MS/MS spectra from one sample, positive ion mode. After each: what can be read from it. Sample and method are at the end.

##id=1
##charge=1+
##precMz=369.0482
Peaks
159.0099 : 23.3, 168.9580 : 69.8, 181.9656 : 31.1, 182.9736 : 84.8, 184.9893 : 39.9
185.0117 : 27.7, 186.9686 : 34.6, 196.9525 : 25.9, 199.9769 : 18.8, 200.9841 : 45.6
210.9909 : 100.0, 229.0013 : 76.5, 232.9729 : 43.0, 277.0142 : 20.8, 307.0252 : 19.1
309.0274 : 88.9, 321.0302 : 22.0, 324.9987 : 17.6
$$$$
Neutral losses: C2H4O2 to 309.0274. tR 21 s.

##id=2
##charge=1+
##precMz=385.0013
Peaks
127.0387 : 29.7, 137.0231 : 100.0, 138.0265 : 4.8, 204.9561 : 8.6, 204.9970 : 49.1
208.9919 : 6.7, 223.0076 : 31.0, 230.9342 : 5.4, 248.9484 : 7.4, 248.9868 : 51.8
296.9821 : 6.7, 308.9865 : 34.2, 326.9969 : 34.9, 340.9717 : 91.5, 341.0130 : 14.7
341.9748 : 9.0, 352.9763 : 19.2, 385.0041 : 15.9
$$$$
Neutral losses: CH4O to 352.9763. Low-mass fragments fit 127.0387 C6H7O3+. tR 27 s.

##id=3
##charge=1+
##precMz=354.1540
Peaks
79.0541 : 4.7 [C6H7+], 81.0333 : 7.2 [C5H5O+], 93.0695 : 2.2, 109.0282 : 80.3 [C6H5O2+], 110.0316 : 4.7
121.1010 : 4.1 [C9H13+], 123.0439 : 3.6, 137.0231 : 25.9 [C7H5O3+], 155.0335 : 3.6, 160.0127 : 5.6
165.0907 : 9.0 [C10H13O2+ (C7H11NO5 lost)], 177.0155 : 8.4, 183.1012 : 22.8 [C10H15O3+ (C7H9NO4 lost)], 269.0416 : 2.0, 313.0310 : 100.0
314.0347 : 12.2, 337.1271 : 10.4 [C17H21O7+ (NH3 lost)]
$$$$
Ion C17H24NO7+, likely [M+NH4]+ of C17H20O7; structure open. (p = 0.98). tR 41 s.

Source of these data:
Organism: Alternaria
Acquired on: Q Exactive
Method: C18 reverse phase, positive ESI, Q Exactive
Material: fungal culture extract
Extract: ethyl acetate
Time: 3 weeks
Project: Chemical and Genetic Fungal Diversity
Tags: LCMS, ALTERNARIA
